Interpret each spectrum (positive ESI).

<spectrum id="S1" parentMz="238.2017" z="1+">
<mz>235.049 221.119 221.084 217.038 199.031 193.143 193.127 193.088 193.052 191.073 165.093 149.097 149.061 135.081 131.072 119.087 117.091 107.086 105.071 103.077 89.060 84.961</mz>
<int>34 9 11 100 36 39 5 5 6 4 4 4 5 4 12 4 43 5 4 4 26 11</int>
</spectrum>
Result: Best ion formula, uncertain: C11H28NO4+. Much of the strong signal is not assigned to this ion. RT 102 s.

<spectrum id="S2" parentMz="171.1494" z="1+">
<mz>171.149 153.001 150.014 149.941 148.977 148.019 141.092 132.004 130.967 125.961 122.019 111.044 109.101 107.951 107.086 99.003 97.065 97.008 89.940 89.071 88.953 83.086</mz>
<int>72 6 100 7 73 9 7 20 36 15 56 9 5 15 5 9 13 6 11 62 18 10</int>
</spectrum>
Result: Best ion formula, uncertain: C9H19N2O+. This spectrum alone may not be enough to confirm it. Much of the strong signal is not assigned to this ion. RT 107 s.

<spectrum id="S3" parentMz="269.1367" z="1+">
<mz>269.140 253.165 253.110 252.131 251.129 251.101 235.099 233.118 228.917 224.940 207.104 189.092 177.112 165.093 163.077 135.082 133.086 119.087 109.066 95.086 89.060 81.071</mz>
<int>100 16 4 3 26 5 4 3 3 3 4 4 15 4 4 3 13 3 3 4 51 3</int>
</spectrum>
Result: Fragments with one fitting formula: 133.086 C6H13O3+, 89.060 C4H9O2+, 81.071 C6H9+. RT 98 s.

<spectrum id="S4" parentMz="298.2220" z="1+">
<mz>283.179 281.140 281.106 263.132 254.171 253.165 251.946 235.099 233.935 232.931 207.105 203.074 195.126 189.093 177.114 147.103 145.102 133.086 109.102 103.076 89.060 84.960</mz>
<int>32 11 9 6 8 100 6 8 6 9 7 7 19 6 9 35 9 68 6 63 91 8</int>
<ion>"" "" "" "" "" "C11H25O6+" "" "" "" "" "" "" "" "" "" "" "C11H13+" "C6H13O3+" "" "C5H11O2+" "C4H9O2+" ""</ion>
</spectrum>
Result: Best ion formula, uncertain: C13H32NO6+. This scan alone may not settle the call. (p = 0.67). RT 104 s.

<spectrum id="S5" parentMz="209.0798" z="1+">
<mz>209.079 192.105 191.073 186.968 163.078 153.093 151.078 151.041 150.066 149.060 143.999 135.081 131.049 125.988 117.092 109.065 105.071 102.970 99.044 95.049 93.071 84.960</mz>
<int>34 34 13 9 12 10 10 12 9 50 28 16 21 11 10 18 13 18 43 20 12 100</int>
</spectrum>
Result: Best ion formula, uncertain: C9H14NaO4+. This spectrum alone may not be enough to confirm it. RT 104 s.

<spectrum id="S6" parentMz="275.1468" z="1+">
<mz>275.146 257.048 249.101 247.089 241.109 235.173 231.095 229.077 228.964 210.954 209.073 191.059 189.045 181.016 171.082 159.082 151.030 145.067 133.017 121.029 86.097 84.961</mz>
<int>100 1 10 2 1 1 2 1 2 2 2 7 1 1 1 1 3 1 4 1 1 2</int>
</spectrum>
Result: Composition C11H24NaO6+; not identified further. This ion alone may not settle the call. RT 104 s.

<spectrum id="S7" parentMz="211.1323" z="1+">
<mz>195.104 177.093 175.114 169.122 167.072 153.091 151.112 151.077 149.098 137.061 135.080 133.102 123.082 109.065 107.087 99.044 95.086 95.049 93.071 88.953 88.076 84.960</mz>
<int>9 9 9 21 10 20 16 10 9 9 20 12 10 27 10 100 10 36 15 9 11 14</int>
<ion>"" "" "" "C10H17O2+" "" "C9H13O2+" "C10H15O+" "" "" "" "C9H11O+" "" "" "C7H9O+" "C8H11+" "C5H7O2+" "C7H11+" "C6H7O+" "C7H9+" "" "" ""</ion>
</spectrum>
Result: Best ion formula, uncertain: C12H19O3+. This scan alone may not settle the call. (p = 0.76). RT 103 s.

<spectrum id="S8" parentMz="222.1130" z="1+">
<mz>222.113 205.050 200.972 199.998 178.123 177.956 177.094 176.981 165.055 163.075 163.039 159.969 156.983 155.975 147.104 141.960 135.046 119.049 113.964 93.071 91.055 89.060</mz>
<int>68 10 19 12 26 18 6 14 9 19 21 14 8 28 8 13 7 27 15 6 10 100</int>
<ion>"C12H16NO3+ precursor" "" "" "" "C11H16NO+" "" "" "" "C9H9O3+" "C10H11O2+" "C9H7O3+" "" "" "" "" "" "" "C8H7O+" "" "C7H9+" "C7H7+" ""</ion>
</spectrum>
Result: Likely formula C12H15NO3 ([M+H]+, ion C12H16NO3+). This scan alone may not settle the call. (p = 0.84). RT 102 s.

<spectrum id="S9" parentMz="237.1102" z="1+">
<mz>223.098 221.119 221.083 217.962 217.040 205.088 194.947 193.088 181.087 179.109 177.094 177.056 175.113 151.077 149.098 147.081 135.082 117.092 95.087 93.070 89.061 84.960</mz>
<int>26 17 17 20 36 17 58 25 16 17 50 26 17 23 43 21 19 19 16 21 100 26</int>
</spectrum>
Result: Best ion formula, uncertain: C11H18NaO4+. Much of the strong signal is not assigned to this ion. RT 100 s.

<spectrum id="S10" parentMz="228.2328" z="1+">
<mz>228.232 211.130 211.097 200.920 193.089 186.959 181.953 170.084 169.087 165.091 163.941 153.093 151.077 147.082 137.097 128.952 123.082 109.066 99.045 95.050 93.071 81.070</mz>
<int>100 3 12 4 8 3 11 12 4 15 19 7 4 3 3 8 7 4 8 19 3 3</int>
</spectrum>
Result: Best ion formula, uncertain: C14H30NO+. This scan alone may not settle the call. RT 104 s.

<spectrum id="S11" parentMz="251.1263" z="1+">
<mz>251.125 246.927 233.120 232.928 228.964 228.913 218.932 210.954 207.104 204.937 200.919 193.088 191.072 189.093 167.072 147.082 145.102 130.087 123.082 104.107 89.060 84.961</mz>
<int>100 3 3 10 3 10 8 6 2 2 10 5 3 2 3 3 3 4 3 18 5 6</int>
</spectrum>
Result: Fragments with one fitting formula: 130.087 C6H12NO2+, 104.107 C5H14NO+, 89.060 C4H9O2+. RT 101 s.

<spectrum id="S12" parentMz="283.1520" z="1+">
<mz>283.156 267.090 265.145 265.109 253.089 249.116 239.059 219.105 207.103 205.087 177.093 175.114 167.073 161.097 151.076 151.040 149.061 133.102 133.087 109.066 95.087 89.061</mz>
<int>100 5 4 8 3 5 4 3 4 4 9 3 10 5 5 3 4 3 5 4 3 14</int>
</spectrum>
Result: Fragments with one fitting formula: 89.061 C4H9O2+. RT 103 s.

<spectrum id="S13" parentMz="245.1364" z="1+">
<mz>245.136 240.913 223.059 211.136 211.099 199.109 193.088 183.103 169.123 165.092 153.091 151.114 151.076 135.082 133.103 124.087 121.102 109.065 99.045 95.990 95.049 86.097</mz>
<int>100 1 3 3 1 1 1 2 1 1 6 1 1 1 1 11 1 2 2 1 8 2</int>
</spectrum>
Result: Fragments with one fitting formula: 124.087 C6H10N3+. RT 102 s.

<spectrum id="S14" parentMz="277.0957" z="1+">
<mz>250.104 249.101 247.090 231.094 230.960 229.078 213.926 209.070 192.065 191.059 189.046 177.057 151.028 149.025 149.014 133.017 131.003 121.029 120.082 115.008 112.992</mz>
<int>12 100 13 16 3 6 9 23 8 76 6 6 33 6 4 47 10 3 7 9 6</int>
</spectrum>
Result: Likely calcium adduct ion: CaC11H20NO3Na+. (p = 0.52). RT 107 s.

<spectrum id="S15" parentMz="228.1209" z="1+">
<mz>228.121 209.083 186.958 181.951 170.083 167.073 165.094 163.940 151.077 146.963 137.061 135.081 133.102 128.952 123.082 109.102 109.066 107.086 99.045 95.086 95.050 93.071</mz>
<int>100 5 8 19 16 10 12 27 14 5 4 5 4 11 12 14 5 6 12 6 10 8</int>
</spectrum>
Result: No annotation. RT 100 s.

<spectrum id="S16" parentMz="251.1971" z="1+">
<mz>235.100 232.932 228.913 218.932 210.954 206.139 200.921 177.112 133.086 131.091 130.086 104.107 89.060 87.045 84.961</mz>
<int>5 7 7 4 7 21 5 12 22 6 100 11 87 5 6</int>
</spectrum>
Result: Precursor loses C2H7N to 206.139. Ranked ion formulas (unconfirmed): C11H27N2O4+, score 0.51. If C11H27N2O4+: main product ions: 206.139 C9H20NO4+, 177.112 C8H17O4+, 133.086 C6H13O3+, 130.086 C6H12NO2+, 104.107 C5H14NO+, 89.060 C4H9O2+, 87.045 C4H7O2+. RT 96 s.

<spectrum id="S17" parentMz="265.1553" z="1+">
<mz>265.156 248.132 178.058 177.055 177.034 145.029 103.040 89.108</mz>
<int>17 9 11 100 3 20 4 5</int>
<ion>"C14H21N2O3+ precursor" "" "" "C10H9O3+" "" "C9H5O2+" "" "C4H13N2+"</ion>
</spectrum>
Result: Composition C14H21N2O3+; not identified further. This scan alone may not settle the call. (p = 0.96). RT 100 s.
Possible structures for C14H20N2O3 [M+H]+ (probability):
0.24 Feruloylputrescine, COc1cc(C=CC(=O)NCCCCN)ccc1O
0.76 something else

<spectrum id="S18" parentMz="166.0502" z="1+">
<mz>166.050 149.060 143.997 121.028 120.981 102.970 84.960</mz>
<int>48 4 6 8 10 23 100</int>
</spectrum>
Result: Likely calcium adduct ion: CaC2H12N3O3+. (p = 0.59). RT 94 s.

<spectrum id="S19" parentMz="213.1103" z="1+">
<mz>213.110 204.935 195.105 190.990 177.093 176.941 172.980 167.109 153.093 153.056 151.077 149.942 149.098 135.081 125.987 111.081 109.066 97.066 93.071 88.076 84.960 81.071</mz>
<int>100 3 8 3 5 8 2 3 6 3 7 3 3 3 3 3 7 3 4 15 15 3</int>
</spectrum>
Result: Fragments with one fitting formula: 88.076 C4H10NO+. RT 98 s.

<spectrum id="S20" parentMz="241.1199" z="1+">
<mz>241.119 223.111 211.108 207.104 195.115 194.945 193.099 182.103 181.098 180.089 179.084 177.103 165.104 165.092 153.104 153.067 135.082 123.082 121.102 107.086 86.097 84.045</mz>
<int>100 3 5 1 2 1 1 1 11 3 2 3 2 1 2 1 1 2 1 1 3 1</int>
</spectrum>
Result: Precursor loses CH2O2 to 195.115, C2H4O2 to 181.098, CH2O2 + H2O to 177.103. Fragments with one fitting formula: 107.086 C8H11+, 86.097 C5H12N+, 84.045 C4H6NO+. RT 105 s.

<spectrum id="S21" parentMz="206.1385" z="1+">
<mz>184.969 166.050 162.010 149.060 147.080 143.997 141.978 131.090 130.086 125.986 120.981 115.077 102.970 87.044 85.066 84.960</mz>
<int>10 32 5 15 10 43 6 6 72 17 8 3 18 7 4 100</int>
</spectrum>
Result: Best ion formula, uncertain: C9H20NO4+. This spectrum alone may not be enough to confirm it. Much of the strong signal is not assigned to this ion. RT 96 s.

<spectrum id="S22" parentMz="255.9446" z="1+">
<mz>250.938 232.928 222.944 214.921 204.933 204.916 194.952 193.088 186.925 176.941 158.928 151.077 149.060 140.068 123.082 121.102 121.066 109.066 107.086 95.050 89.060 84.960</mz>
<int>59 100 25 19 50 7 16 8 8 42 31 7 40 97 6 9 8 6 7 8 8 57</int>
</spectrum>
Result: Reads as inorganic or metal-containing ion. (p = 0.80). RT 97 s.

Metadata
Source: Zea mays with Bacillus subtilis
Instrument: Q-Exactive
Preparation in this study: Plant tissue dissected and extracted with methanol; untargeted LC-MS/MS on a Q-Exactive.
Extract: methanol
Treatment: Bacillus subtilis inoculation
Material: corn plant tissue
Project: Corn-Bacillus Interaction V
Accession: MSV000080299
